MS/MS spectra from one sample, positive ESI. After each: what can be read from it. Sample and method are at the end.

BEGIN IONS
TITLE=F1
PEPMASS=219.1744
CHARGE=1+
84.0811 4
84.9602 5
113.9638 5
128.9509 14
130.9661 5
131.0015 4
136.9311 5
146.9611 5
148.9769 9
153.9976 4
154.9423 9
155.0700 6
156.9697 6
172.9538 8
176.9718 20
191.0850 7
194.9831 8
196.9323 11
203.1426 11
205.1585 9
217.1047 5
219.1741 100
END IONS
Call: No confident match or formula. Observed at 504 s.

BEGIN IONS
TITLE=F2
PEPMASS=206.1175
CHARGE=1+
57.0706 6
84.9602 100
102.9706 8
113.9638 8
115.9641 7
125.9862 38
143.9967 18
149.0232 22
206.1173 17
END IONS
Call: Reads as calcium adduct ion (CaC6H20N3O2+). Confidence 0.56. Observed at 490 s.

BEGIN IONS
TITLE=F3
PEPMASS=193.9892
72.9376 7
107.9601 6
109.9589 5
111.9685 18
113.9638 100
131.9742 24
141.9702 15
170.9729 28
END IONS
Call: Likely inorganic or metal-containing ion. Confidence 0.80. Observed at 490 s.

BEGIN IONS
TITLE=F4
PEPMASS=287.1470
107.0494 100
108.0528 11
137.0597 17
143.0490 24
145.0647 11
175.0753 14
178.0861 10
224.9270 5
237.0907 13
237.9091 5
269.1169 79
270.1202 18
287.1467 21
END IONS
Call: Ion formula C17H20NO3+; adduct and structure open. Class: Isoquinolines and derivatives. What was isolated is the M+1 isotope of that ion. Confidence 0.95. Observed at 490 s.

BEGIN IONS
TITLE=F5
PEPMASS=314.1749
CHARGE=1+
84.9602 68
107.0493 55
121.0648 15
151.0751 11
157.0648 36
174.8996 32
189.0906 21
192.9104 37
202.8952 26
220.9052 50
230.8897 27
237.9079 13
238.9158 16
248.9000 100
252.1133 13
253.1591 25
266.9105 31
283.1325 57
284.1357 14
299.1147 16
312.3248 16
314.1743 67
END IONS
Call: Ion formula C19H24NO3+; adduct and structure open. This ion alone may not settle the call. Much of the strong signal is not assigned to this ion. Observed at 492 s.

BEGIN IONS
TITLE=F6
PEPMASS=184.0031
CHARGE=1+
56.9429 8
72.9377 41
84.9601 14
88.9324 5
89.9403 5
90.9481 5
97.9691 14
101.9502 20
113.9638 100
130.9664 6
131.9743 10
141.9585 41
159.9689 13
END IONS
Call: Likely inorganic or metal-containing ion. Confidence 0.80. Observed at 499 s.

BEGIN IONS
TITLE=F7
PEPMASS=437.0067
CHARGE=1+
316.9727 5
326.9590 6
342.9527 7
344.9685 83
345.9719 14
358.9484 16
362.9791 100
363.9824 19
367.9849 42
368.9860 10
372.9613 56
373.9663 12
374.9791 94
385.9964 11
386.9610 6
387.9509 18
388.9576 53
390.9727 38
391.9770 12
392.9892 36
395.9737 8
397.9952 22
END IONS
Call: Likely inorganic or metal-containing ion. Confidence 0.80. Observed at 492 s.

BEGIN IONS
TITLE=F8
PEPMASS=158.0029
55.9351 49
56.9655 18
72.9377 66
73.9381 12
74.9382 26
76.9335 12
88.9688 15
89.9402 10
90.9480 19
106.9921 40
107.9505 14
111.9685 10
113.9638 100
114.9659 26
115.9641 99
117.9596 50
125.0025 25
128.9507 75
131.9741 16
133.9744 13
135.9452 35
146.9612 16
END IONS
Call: Likely inorganic or metal-containing ion. Confidence 0.80. Observed at 486 s.

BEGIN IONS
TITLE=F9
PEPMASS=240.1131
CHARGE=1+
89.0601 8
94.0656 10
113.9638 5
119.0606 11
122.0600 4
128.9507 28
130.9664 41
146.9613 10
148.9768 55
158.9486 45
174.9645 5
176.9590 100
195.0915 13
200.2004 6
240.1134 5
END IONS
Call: Ion formula probably C14H14N3O+. The call may need more than this one scan. Much of the strong signal is not assigned to this ion. Observed at 509 s.

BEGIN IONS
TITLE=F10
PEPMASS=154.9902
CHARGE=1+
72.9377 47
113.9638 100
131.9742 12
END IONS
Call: Likely inorganic or metal-containing ion. Confidence 0.80. Observed at 510 s.

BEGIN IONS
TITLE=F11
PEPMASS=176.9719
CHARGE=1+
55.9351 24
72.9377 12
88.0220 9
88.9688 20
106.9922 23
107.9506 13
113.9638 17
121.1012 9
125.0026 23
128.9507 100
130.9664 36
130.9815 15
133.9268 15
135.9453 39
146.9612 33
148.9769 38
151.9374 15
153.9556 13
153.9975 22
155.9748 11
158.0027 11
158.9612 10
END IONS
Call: Likely inorganic or metal-containing ion. Confidence 0.80. Observed at 500 s.

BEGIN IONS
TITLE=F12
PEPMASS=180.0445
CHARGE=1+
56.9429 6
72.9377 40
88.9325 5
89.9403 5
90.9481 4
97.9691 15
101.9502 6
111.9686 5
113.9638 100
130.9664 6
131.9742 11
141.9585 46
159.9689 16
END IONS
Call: Likely inorganic or metal-containing ion. Confidence 0.80. Observed at 505 s.

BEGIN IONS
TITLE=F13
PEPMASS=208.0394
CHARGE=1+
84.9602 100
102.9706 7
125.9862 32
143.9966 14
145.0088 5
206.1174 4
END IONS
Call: Reads as calcium adduct ion (CaC7H10N3O2+). Confidence 0.80. Observed at 497 s.

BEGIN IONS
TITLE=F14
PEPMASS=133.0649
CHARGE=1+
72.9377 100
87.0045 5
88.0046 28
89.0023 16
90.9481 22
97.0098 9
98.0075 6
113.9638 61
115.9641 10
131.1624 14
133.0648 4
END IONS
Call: Ion formula probably C9H9O+. The call may need more than this one scan. Much of the strong signal is not assigned to this ion. Observed at 487 s.

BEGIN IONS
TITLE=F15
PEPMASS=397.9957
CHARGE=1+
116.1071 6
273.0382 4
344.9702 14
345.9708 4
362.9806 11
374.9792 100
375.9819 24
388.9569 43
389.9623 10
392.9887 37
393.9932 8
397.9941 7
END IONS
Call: Likely inorganic or metal-containing ion. Confidence 0.80. Observed at 498 s.

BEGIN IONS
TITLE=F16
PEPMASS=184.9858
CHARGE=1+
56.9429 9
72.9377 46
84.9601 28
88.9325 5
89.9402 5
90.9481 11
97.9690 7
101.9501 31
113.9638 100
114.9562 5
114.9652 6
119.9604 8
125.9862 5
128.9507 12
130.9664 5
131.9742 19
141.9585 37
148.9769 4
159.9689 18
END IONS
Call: Likely inorganic or metal-containing ion. Confidence 0.80. Observed at 487 s.

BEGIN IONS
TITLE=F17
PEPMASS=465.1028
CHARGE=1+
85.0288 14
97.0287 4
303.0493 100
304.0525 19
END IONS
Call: Ion formula C21H21O12+; adduct and structure open. Observed at 495 s.

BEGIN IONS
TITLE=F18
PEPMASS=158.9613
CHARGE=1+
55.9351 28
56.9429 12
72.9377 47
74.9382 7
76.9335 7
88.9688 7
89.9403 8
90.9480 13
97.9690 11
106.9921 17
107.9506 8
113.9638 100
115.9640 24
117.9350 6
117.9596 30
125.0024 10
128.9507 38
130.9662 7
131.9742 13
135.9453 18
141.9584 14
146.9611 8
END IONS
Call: Likely inorganic or metal-containing ion. Confidence 0.80. Observed at 485 s.

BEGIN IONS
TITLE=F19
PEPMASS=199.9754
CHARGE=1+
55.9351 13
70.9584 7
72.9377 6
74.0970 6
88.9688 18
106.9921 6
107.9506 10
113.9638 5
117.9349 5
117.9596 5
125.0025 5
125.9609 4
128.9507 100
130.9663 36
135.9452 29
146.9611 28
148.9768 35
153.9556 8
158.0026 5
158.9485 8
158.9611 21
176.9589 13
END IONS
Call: Likely inorganic or metal-containing ion. Confidence 0.80. Observed at 509 s.

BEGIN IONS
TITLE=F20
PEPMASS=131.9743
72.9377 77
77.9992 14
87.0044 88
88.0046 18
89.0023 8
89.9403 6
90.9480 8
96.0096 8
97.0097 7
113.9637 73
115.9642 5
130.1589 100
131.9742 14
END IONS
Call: Reads as iron adduct ion (FeC2H6NO2+). Confidence 0.97. Observed at 495 s.

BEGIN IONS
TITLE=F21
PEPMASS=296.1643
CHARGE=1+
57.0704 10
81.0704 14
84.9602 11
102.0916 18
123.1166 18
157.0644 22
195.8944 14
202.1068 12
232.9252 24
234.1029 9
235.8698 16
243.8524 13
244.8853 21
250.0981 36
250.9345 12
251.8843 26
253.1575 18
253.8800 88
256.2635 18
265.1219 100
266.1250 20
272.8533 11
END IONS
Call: C19H22NO2+; most likely C19H21NO2 as [M+H]+. No structure assigned. Much of the strong signal is not assigned to this ion. Observed at 485 s.

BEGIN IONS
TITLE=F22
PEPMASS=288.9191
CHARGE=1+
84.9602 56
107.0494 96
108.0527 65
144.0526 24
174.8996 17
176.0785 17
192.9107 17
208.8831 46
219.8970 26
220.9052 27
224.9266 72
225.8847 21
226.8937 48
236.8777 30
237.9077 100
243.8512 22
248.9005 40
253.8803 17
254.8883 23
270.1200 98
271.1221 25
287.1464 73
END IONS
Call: Not annotated. Observed at 488 s.

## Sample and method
Species: Nelumbo nucifera
Mass spectrometer: Q Exactive
Study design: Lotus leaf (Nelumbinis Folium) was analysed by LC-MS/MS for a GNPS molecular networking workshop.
Sample: method: Q Exactive; material: leaf
Data set: Workshop molecular network
